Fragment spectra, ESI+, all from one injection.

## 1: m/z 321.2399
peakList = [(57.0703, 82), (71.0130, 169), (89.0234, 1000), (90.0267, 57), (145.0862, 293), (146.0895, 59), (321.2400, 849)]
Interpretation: Likely formula C18H34O3 ([M+Na]+, ion C18H34NaO3+). Class: Fatty Acyls. This ion alone may not settle the call. Observed at 367 s.
Annotated peaks: 57.0703 C4H9+ | 71.0130 C3H3O2+ | 89.0234 C3H5O3+ | 145.0862 C7H13O3+ (C11H21Na lost) | 321.2400 C18H34NaO3+ (precursor)

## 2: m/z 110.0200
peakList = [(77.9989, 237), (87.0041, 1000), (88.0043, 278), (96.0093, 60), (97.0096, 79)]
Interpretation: Reads as magnesium adduct ion (MgC2H4N3O+). A better scan would help confirm this. Observed at 367 s.

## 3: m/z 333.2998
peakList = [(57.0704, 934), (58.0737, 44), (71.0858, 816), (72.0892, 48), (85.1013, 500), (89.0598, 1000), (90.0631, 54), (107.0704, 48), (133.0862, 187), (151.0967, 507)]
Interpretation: Tentatively 2-[2-(2-tridecoxyethoxy)ethoxy]ethanol, CCCCCCCCCCCCCOCCOCCOCCO or a related isomer (C19H40O4, [M+H]+). Class: Organooxygen compounds. Observed at 368 s.
Annotated peaks: 57.0704 C4H9+ | 71.0858 C5H11+ | 85.1013 C6H13+ | 107.0704 C4H11O3+ | 151.0967 C6H15O4+ (C13H26 lost)
Ranked candidates for C19H40O4 [M+H]+: 2-[2-(2-tridecoxyethoxy)ethoxy]ethanol, CCCCCCCCCCCCCOCCOCCOCCO 65% | 2-[2-[2-(11-methyldodecoxy)ethoxy]ethoxy]ethanol, CC(C)CCCCCCCCCCOCCOCCOCCO 4% | something else 31%

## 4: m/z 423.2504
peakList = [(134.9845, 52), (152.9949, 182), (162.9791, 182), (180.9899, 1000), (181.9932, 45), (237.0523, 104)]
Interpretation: Tentatively dibutyl 2-dibutoxyphosphorylbutanedioate, CCCCOC(=O)CC(C(=O)OCCCC)P(=O)(OCCCC)OCCCC (C20H39O7P, [M+H]+). Class: Organic phosphonic acids and derivatives. Observed at 368 s.
Annotated peaks: 134.9845 C3H4O4P+ | 152.9949 C3H6O5P+ | 162.9791 C4H4O5P+ | 180.9899 C4H6O6P+ | 237.0523 C8H14O6P+ (C12H26O lost)
Ranked candidates for C20H39O7P [M+H]+: dibutyl 2-dibutoxyphosphorylbutanedioate, CCCCOC(=O)CC(C(=O)OCCCC)P(=O)(OCCCC)OCCCC 64% | something else 36%

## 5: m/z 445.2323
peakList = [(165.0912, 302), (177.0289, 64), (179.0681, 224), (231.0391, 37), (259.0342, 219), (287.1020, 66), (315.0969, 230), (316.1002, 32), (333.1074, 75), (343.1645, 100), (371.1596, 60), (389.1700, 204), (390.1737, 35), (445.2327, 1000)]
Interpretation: Tentatively dibutyl 2-dibutoxyphosphorylbutanedioate, CCCCOC(=O)CC(C(=O)OCCCC)P(=O)(OCCCC)OCCCC or a related isomer (C20H39O7P, [M+Na]+). Observed at 369 s.
Annotated peaks: 165.0912 C10H13O2+ | 177.0289 C4H11NaO4P+ | 179.0681 C8H12NaO3+ | 231.0391 C7H13NaO5P+ | 259.0342 C8H13NaO6P+ (C12H26O lost) | 287.1020 C11H21NaO5P+ (C9H18O2 lost) | 315.0969 C12H21NaO6P+ (C8H18O lost) | 333.1074 C12H23NaO7P+ (C8H16 lost) | 343.1645 C15H29NaO5P+ (C5H10O2 lost) | 371.1596 C16H29NaO6P+ (C4H10O lost) | 389.1700 C16H31NaO7P+ (C4H8 lost) | 445.2327 C20H39NaO7P+ (precursor)
Ranked candidates for C20H39O7P [M+Na]+: dibutyl 2-dibutoxyphosphorylbutanedioate, CCCCOC(=O)CC(C(=O)OCCCC)P(=O)(OCCCC)OCCCC 35% | CC(C)COC(=O)CC(C(=O)OCC(C)C)P(=O)(OCC(C)C)OCC(C)C (in silico) 4% | something else 61%

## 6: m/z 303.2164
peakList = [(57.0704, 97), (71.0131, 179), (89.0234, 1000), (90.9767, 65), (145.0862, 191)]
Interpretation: Tentatively dibutyl 2-butoxybutanedioate, CCCCOC(=O)CC(OCCCC)C(=O)OCCCC (C16H30O5, [M+H]+). Observed at 369 s.
Annotated peaks: 57.0704 C4H9+ | 71.0131 C3H3O2+ | 89.0234 C3H5O3+ | 145.0862 C7H13O3+ (C9H18O2 lost)
Ranked candidates for C16H30O5 [M+H]+: dibutyl 2-butoxybutanedioate, CCCCOC(=O)CC(OCCCC)C(=O)OCCCC 60% | bis(2-methylpropyl) 2-(2-methylpropoxy)butanedioate, CC(C)COC(=O)CC(OCC(C)C)C(=O)OCC(C)C 9% | something else 31%

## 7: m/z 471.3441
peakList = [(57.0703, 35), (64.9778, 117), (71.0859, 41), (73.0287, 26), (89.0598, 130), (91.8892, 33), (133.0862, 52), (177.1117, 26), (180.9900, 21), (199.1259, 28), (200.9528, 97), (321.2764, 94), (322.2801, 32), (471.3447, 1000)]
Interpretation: Tentative composition C28H48NaO4+. This ion alone may not settle the call. Observed at 370 s.
Annotated peaks: 57.0703 C4H9+ | 71.0859 C5H11+ | 73.0287 C3H5O2+ | 321.2764 C19H38NaO2+ (C9H10O2 lost) | 471.3447 C28H48NaO4+ (precursor)

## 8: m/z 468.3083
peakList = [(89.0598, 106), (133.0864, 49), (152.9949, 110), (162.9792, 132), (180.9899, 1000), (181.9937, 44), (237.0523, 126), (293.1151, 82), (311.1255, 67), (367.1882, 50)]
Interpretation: Likely formula C22H43O7P ([M+NH4]+, ion C22H47NO7P+). Observed at 370 s.
Annotated peaks: 89.0598 C4H9O2+ | 133.0864 C6H13O3+ | 152.9949 C3H6O5P+ | 162.9792 C4H4O5P+ | 180.9899 C4H6O6P+ | 237.0523 C8H14O6P+ | 311.1255 C12H24O7P+ (C10H23N lost) | 367.1882 C16H32O7P+ (C6H15N lost)

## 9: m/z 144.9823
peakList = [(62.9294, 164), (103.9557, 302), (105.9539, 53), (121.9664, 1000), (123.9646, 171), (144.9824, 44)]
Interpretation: Reads as inorganic or metal-containing ion. Observed at 370 s.

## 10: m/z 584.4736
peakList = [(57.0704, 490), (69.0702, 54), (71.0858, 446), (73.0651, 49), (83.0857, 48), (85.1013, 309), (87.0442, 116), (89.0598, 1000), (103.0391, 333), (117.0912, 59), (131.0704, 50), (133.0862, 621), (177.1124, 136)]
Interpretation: Tentatively CCCCCCCCCCCCCCOCCOCCOCCOCCOCCOCCOCCOCCO or a related isomer (C30H62O9, [M+NH4]+). Class: Organooxygen compounds. Observed at 371 s.
Annotated peaks: 57.0704 C4H9+ | 69.0702 C5H9+ | 71.0858 C5H11+ | 73.0651 C4H9O+ | 83.0857 C6H11+ | 85.1013 C6H13+ | 87.0442 C4H7O2+ | 89.0598 C4H9O2+ | 103.0391 C4H7O3+ | 117.0912 C6H13O2+ | 131.0704 C6H11O3+ | 133.0862 C6H13O3+ | 177.1124 C8H17O4+
Ranked candidates for C30H62O9 [M+NH4]+: CCCCCCCCCCCCCCOCCOCCOCCOCCOCCOCCOCCOCCO 51% | something else 49%

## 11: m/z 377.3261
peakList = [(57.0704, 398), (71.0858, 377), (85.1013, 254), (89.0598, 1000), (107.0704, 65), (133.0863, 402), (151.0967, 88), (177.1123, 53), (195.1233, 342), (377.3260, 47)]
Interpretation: Tentatively 2-[2-[2-(2-tridecoxyethoxy)ethoxy]ethoxy]ethanol, CCCCCCCCCCCCCOCCOCCOCCOCCO or a related isomer (C21H44O5, [M+H]+). Class: Organooxygen compounds. Observed at 371 s.
Annotated peaks: 57.0704 C4H9+ | 71.0858 C5H11+ | 85.1013 C6H13+ | 107.0704 C4H11O3+ | 151.0967 C6H15O4+ | 195.1233 C8H19O5+ (C13H26 lost) | 377.3260 C21H45O5+ (precursor)
Ranked candidates for C21H44O5 [M+H]+: 2-[2-[2-(2-tridecoxyethoxy)ethoxy]ethoxy]ethanol, CCCCCCCCCCCCCOCCOCCOCCOCCO 58% | something else 42%

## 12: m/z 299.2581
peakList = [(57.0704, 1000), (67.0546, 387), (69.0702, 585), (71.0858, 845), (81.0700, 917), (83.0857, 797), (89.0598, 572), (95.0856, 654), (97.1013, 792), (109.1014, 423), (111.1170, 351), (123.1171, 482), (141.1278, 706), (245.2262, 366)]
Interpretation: Likely formula C18H34O3 ([M+H]+, ion C18H35O3+). Class: Fatty Acyls. Observed at 373 s.
Annotated peaks: 57.0704 C4H9+ | 67.0546 C5H7+ | 69.0702 C5H9+ | 71.0858 C5H11+ | 81.0700 C6H9+ | 83.0857 C6H11+ | 95.0856 C7H11+ | 97.1013 C7H13+ | 109.1014 C8H13+ (C10H22O3 lost) | 111.1170 C8H15+ (C10H20O3 lost) | 123.1171 C9H15+ (C9H20O3 lost) | 141.1278 C9H17O+ (C9H18O2 lost) | 245.2262 C18H29+ (3 H2O lost)
Ranked candidates for C18H34O3 [M+H]+: 9-Oxooctadecanoic acid, CCCCCCCCCC(=O)CCCCCCCC(=O)O 30% | 10-Oxooctadecanoic acid, CCCCCCCCC(=O)CCCCCCCCC(=O)O 5% | FA 18:1+1O, CCCCCCCCC1OC1CCCCCCCC(=O)O 4% | something else 61%

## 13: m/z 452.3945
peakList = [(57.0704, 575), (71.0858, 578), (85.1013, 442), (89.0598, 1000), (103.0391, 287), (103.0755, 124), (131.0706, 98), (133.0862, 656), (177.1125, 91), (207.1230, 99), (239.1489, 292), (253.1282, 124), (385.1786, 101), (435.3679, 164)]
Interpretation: Tentatively CCCCCCCCCCCCCCOCCOCCOCCOCCOCCO or a related isomer (C24H50O6, [M+NH4]+). Observed at 373 s.
Annotated peaks: 57.0704 C4H9+ | 71.0858 C5H11+ | 85.1013 C6H13+ | 103.0391 C4H7O3+ | 103.0755 C5H11O2+ | 131.0706 C6H11O3+ | 207.1230 C9H19O5+ | 239.1489 C10H23O6+ | 435.3679 C24H51O6+ (NH3 lost)
Ranked candidates for C24H50O6 [M+NH4]+: CCCCCCCCCCCCCCOCCOCCOCCOCCOCCO 57% | something else 43%

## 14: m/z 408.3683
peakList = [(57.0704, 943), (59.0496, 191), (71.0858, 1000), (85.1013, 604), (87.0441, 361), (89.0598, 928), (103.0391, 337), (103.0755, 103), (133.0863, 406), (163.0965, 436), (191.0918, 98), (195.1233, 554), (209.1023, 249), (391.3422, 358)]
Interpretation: Tentatively 2-[2-[2-(2-tetradecoxyethoxy)ethoxy]ethoxy]ethanol, CCCCCCCCCCCCCCOCCOCCOCCOCCO or a related isomer (C22H46O5, [M+NH4]+). Observed at 373 s.
Annotated peaks: 57.0704 C4H9+ | 59.0496 C3H7O+ | 71.0858 C5H11+ | 85.1013 C6H13+ | 87.0441 C4H7O2+ | 103.0391 C4H7O3+ | 103.0755 C5H11O2+ | 163.0965 C7H15O4+ | 195.1233 C8H19O5+ | 391.3422 C22H47O5+ (NH3 lost)
Ranked candidates for C22H46O5 [M+NH4]+: 2-[2-[2-(2-tetradecoxyethoxy)ethoxy]ethoxy]ethanol, CCCCCCCCCCCCCCOCCOCCOCCOCCO 20% | something else 80%

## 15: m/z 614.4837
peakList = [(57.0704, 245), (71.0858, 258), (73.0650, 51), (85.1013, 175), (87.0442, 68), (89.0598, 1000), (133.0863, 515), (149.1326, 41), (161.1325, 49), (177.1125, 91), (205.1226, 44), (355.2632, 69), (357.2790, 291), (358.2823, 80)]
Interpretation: Tentatively CCCCCCCCCCCCCOCCOCCOCCOCCOCCOCCOCCOCCOCCO or a related isomer (C31H64O10, [M+NH4]+). Class: Organooxygen compounds. Observed at 374 s.
Annotated peaks: 57.0704 C4H9+ | 71.0858 C5H11+ | 73.0650 C4H9O+ | 85.1013 C6H13+ | 87.0442 C4H7O2+ | 89.0598 C4H9O2+ | 133.0863 C6H13O3+ | 149.1326 C11H17+ | 161.1325 C12H17+ | 177.1125 C8H17O4+ | 205.1226 C13H17O2+
Ranked candidates for C31H64O10 [M+NH4]+: CCCCCCCCCCCCCOCCOCCOCCOCCOCCOCCOCCOCCOCCO 38% | something else 62%

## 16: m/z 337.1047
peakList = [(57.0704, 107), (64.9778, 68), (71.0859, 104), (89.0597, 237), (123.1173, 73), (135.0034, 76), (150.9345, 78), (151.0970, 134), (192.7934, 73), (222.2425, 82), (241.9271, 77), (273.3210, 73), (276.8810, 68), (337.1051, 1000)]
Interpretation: Tentative composition C18H18NaO5+. A better scan would help confirm this. Observed at 375 s.

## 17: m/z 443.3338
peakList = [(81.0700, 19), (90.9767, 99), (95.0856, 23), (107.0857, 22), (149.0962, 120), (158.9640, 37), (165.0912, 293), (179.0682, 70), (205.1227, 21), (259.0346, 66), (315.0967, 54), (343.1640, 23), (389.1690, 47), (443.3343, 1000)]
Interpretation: Likely formula C23H48O6 ([M+Na]+, ion C23H48NaO6+). This ion alone may not settle the call. Observed at 376 s.
Annotated peaks: 81.0700 C6H9+ | 95.0856 C7H11+ | 107.0857 C8H11+ | 149.0962 C10H13O+ | 165.0912 C10H13O2+ | 443.3343 C23H48NaO6+ (precursor)

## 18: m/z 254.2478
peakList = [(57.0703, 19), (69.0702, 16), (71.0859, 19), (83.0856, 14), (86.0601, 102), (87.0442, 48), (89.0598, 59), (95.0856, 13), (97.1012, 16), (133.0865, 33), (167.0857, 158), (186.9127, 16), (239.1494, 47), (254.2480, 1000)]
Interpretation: Tentative composition C16H32NO+. The call may need more than this one scan. Observed at 376 s.

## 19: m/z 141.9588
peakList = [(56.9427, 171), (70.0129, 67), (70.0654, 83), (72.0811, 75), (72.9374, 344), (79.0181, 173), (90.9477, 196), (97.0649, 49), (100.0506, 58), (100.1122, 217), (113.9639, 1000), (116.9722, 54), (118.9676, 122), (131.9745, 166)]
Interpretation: Reads as inorganic or metal-containing ion. Observed at 376 s.

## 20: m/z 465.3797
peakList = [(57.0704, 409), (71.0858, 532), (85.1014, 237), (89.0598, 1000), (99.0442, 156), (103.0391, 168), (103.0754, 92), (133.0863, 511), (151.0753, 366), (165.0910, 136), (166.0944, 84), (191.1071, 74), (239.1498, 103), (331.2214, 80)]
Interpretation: Likely formula C25H52O7 ([M+H]+, ion C25H53O7+). Class: Organooxygen compounds. Observed at 377 s.
Annotated peaks: 57.0704 C4H9+ | 71.0858 C5H11+ | 85.1014 C6H13+ | 99.0442 C5H7O2+ | 103.0391 C4H7O3+ | 103.0754 C5H11O2+ | 151.0753 C9H11O2+ | 165.0910 C10H13O2+ | 191.1071 C12H15O2+ | 239.1498 C10H23O6+
Ranked candidates for C25H52O7 [M+H]+: CCCCCCCCCCCCCOCCOCCOCCOCCOCCOCCO 30% | CC(C)CCCCCCCCCCOCCOCCOCCOCCOCCOCCO 12% | something else 58%

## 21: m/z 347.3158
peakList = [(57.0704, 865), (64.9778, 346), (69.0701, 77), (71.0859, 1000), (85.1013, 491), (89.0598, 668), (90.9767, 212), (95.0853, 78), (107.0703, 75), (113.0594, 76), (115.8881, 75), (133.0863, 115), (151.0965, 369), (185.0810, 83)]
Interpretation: Tentatively 2-[2-(2-tetradecoxyethoxy)ethoxy]ethanol, CCCCCCCCCCCCCCOCCOCCOCCO or a related isomer (C20H42O4, [M+H]+). Observed at 377 s.
Annotated peaks: 57.0704 C4H9+ | 69.0701 C5H9+ | 71.0859 C5H11+ | 85.1013 C6H13+ | 95.0853 C7H11+ | 107.0703 C4H11O3+ | 113.0594 C6H9O2+ | 151.0965 C6H15O4+ (C14H28 lost)
Ranked candidates for C20H42O4 [M+H]+: 2-[2-(2-tetradecoxyethoxy)ethoxy]ethanol, CCCCCCCCCCCCCCOCCOCCOCCO 68% | something else 32%

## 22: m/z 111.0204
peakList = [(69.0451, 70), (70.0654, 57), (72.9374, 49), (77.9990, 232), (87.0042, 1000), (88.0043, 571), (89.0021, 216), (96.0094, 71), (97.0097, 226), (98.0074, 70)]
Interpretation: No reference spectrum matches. No formula scored well. Observed at 378 s.

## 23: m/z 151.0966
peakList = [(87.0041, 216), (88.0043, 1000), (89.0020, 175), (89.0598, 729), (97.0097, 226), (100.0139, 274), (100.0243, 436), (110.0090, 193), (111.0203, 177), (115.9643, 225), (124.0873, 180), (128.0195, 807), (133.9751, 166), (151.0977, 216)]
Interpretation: Composition C6H15O4+; not identified further. May be an in-source fragment. Some main peaks are unassigned, so the spectrum may be mixed. Observed at 379 s.

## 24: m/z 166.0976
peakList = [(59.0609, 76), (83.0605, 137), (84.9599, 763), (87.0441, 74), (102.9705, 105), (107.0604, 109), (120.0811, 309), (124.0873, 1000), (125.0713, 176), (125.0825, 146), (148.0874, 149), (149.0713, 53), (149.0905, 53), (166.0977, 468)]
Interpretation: Likely formula C8H11N3O ([M+H]+, ion C8H12N3O+). Observed at 379 s.
Annotated peaks: 59.0609 C2H7N2+ (C6H5NO lost) | 83.0605 C4H7N2+ (C4H5NO lost) | 107.0604 C6H7N2+ (C2H5NO lost) | 124.0873 C6H10N3+ (C2H2O lost) | 125.0713 C6H9N2O+ (C2H3N lost) | 148.0874 C8H10N3+ (H2O lost) | 149.0713 C8H9N2O+ (NH3 lost) | 166.0977 C8H12N3O+ (precursor)
Ranked candidates for C8H11N3O [M+H]+: N-(2,4-diaminophenyl)acetamide, CC(=O)Nc1ccc(N)cc1N 8% | CC(=O)Nc1cnc(C)nc1C (in silico) 5% | N-(2,5-dimethylpyrimidin-4-yl)acetamide, CC(=O)Nc1nc(C)ncc1C (in silico) 3% | something else 84%

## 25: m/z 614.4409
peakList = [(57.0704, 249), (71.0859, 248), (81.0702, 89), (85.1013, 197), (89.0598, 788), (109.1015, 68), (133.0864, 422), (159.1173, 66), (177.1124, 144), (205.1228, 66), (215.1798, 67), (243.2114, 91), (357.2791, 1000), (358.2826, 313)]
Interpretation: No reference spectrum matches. No formula scored well. Small ions: 159.1173 C12H15+, 133.0864 C6H13O3+, 109.1015 C8H13+, 89.0598 C4H9O2+, 85.1013 C6H13+, 81.0702 C6H9+, 71.0859 C5H11+, 57.0704 C4H9+. Observed at 380 s.

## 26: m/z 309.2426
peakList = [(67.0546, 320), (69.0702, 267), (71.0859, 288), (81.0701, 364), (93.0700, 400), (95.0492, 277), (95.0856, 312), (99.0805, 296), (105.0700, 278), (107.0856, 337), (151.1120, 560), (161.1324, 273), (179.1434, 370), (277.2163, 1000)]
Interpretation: Probably FA 18:3;O methyl ester, C19H32O3, as [M+H]+. Observed at 383 s.
Annotated peaks: 67.0546 C5H7+ | 69.0702 C5H9+ | 71.0859 C5H11+ | 81.0701 C6H9+ | 93.0700 C7H9+ | 95.0492 C6H7O+ | 95.0856 C7H11+ | 99.0805 C6H11O+ | 105.0700 C8H9+ | 107.0856 C8H11+ | 151.1120 C10H15O+ (C9H18O2 lost) | 161.1324 C12H17+ (C7H16O3 lost) | 179.1434 C12H19O+ (C7H14O2 lost) | 277.2163 C18H29O2+ (CH4O lost)

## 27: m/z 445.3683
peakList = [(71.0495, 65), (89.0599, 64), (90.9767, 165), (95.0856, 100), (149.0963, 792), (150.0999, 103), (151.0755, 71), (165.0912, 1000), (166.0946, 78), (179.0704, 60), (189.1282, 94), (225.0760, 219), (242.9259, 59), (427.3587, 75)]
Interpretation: Likely formula C29H48O3 ([M+H]+, ion C29H49O3+). Class: Prenol lipids. Observed at 387 s.
Annotated peaks: 71.0495 C4H7O+ | 95.0856 C7H11+ | 149.0963 C10H13O+ | 151.0755 C9H11O2+ | 165.0912 C10H13O2+ | 179.0704 C10H11O3+ | 189.1282 C13H17O+ | 427.3587 C29H47O2+ (H2O lost)
Ranked candidates for C29H48O3 [M+H]+: Cc1c(C)c2c(c(C)c1O)CC(=O)C(C)(CCCC(C)CCCC(C)CCCC(C)C)O2 6% | Cc1c(C)c2c(c(C)c1O)CCC(C)(CCCC(C)CCCC(C)CCCC(C)C=O)O2 (in silico) 3% | Cc1c(C)c2c(c(C)c1O)CCC(C)(C(=O)CCC(C)CCCC(C)CCCC(C)C)O2 (in silico) 3% | something else 88%

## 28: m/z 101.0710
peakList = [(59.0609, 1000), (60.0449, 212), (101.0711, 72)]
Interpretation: Likely formula C4H8N2O ([M+H]+, ion C4H9N2O+). Observed at 387 s.
Annotated peaks: 59.0609 C2H7N2+ (C2H2O lost) | 60.0449 C2H6NO+ (C2H3N lost) | 101.0711 C4H9N2O+ (precursor)
Ranked candidates for C4H8N2O [M+H]+: N-(1-aminoethenyl)acetamide, C=C(N)NC(C)=O 19% | N-(methyliminomethyl)acetamide, CN=CNC(C)=O 7% | something else 74%

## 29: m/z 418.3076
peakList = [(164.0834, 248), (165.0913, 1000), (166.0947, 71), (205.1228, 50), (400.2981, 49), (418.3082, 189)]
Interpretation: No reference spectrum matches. Candidate ion formulas, none certain: C24H40N3O3+, score 0.48; C22H45NO4P+, score 0.42. Small ions: 165.0913 C10H13O2+. Observed at 389 s.

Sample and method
Organism: Homo sapiens
Instrument: Q Exactive
Study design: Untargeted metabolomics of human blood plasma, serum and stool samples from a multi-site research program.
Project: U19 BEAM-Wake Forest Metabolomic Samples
